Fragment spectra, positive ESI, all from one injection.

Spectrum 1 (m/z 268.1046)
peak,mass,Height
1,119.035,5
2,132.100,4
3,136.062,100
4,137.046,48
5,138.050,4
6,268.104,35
[M+H]+ of C10H13N5O4, probably Adenosine, Nc1ncnc2c1ncn2C1OC(CO)C(O)C1O. Likely class: Purine nucleosides. Confidence 0.83. Retention 33 s.
Ranked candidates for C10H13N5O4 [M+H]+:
  Adenosine, Nc1ncnc2c1ncn2C1OC(CO)C(O)C1O: 83%
  something else: 17%
Peak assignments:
  268.104 = C10H14N5O4+ (precursor)
  137.046 = C5H5N4O+
  136.062 = C5H6N5+ protonated adenine

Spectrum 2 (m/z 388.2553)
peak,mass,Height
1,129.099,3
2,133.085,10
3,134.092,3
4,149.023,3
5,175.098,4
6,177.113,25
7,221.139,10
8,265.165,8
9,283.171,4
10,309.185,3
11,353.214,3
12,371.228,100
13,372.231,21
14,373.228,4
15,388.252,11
[M+NH4]+ of C16H34O9, probably Octaethylene glycol, OCCOCCOCCOCCOCCOCCOCCOCCO. Likely class: Organooxygen compounds. Confidence 0.88. Retention 234 s.
Ranked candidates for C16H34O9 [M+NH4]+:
  Octaethylene glycol, OCCOCCOCCOCCOCCOCCOCCOCCO: 88%
  something else: 12%
Peak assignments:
  388.252 = C16H38NO9+ (precursor)
  371.228 = C16H35O9+
  177.113 = C8H17O4+
  175.098 = C8H15O4+
  133.085 = C6H13O3+

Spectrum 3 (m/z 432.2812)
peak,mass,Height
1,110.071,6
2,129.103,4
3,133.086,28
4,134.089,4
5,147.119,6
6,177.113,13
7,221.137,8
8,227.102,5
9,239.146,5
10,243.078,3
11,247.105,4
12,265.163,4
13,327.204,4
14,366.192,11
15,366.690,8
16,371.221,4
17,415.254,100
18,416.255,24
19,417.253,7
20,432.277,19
[M+NH4]+ of C18H38O10, probably Nonaethylene glycol, OCCOCCOCCOCCOCCOCCOCCOCCOCCO. Likely class: Organooxygen compounds. Confidence 0.83. Retention 240 s.
Ranked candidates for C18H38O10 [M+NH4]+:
  Nonaethylene glycol, OCCOCCOCCOCCOCCOCCOCCOCCOCCO: 83%
  something else: 17%
Peak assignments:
  432.277 = C18H42NO10+ (precursor)
  415.254 = C18H39O10+
  221.137 = C10H21O5+
  177.113 = C8H17O4+
  147.119 = C11H15+
  133.086 = C6H13O3+

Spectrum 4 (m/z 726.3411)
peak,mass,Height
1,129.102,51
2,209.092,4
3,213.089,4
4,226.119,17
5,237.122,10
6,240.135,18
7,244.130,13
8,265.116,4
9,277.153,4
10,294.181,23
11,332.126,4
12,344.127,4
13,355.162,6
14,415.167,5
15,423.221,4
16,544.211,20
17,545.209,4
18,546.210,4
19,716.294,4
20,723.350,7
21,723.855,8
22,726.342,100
No confident match or formula. Retention 271 s.

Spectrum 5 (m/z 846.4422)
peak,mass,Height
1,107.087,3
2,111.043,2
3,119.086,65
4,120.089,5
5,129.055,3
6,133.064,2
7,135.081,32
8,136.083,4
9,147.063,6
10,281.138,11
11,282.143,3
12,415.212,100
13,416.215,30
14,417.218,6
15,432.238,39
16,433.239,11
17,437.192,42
Tentative composition C48H64NO12+. Another ion of the same compound would help confirm this. Confidence 0.55. Retention 434 s.
Peak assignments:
  415.212 = C24H31O6+
  281.138 = C15H21O5+
  135.081 = C9H11O+
  119.086 = C9H11+

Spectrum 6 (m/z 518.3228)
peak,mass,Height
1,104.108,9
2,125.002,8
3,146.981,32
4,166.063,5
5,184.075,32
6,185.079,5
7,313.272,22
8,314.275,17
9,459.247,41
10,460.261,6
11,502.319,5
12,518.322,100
A weak lead: LPC 16:0, C24H50NO7P, [M+Na]+. Confidence 0.69. Retention 470 s.
Peak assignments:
  518.322 = C24H50NNaO7P+ (precursor)
  459.247 = C21H41NaO7P+
  313.272 = C19H37O3+
  146.981 = C2H5NaO4P+
  104.108 = C5H14NO+

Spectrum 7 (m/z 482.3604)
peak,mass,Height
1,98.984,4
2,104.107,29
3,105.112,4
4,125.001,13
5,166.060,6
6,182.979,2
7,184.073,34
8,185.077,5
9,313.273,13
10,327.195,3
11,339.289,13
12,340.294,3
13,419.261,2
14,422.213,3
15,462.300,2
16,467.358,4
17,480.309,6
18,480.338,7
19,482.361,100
Probably LPC O-16:0, C24H52NO6P, as [M+H]+. Confidence 0.73. Retention 488 s.
Peak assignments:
  482.361 = C24H53NO6P+ (precursor)
  339.289 = C21H39O3+
  327.195 = C14H32O6P+
  313.273 = C19H37O3+
  104.107 = C5H14NO+
  98.984 = H4O4P+

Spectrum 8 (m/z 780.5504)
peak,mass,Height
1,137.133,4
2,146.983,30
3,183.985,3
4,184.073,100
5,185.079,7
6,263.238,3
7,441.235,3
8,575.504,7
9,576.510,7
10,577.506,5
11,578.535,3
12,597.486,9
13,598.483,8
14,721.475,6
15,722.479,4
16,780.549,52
Tentative composition C42H80NNaO8P+. Likely class: Glycerophospholipids. Confidence 0.62. Retention 568 s.
Peak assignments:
  780.549 = C42H80NNaO8P+ (precursor)
  721.475 = C39H71NaO8P+
  137.133 = C10H17+

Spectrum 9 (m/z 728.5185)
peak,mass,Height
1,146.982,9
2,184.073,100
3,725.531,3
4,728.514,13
Ion C40H75NO8P+, likely [M+H]+ of C40H74NO8P; structure open. Confidence 0.82. Retention 587 s.

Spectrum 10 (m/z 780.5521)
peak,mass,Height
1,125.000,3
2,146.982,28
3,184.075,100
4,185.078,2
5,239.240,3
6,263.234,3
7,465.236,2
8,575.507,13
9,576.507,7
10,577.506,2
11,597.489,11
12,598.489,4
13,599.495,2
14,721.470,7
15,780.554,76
Tentative composition C42H80NNaO8P+. Likely class: Glycerophospholipids. Confidence 0.62. Retention 598 s.
Peak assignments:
  780.554 = C42H80NNaO8P+ (precursor)
  146.982 = C2H5NaO4P+

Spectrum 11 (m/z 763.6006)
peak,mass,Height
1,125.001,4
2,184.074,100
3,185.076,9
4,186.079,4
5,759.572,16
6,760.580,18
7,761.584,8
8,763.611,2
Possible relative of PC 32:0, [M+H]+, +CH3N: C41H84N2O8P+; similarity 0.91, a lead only. Retention 607 s.

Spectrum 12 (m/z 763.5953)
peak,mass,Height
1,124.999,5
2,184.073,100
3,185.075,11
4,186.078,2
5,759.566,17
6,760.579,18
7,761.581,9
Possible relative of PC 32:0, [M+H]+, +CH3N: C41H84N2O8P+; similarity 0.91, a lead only. Retention 618 s.

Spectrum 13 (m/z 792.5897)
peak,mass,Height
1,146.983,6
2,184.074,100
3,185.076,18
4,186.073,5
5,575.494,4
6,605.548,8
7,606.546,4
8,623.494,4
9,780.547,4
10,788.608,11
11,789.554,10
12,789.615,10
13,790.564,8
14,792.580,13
Ion C46H83NO7P+, likely [M+H]+ of C46H82NO7P; structure open. Likely class: Glycerophospholipids. This scan alone may not settle the call. Confidence 0.83. Retention 624 s.
Peak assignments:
  606.546 = C38H72NO4+
  146.983 = C4H4O4P+

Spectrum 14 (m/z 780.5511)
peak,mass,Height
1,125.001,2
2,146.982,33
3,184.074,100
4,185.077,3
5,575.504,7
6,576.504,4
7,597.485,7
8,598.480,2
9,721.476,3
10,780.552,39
Tentative composition C42H80NNaO8P+. Likely class: Glycerophospholipids. Confidence 0.62. Retention 629 s.
Peak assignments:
  780.552 = C42H80NNaO8P+ (precursor)
  146.982 = C2H5NaO4P+

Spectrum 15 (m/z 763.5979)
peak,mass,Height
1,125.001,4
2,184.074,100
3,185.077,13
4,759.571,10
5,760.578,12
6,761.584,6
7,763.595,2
Tentative composition C41H84N2O8P+. Another ion of the same compound would help confirm this. Confidence 0.66. Retention 638 s.

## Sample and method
Sample origin: Homo sapiens
Acquired on: maXis
This injection: extract: ethyl acetate:methanol:water 2:2:1; material: lung tissue; clinical group: cystic fibrosis
Data set: Cystic Fibrosis Human lung tissue
Accession: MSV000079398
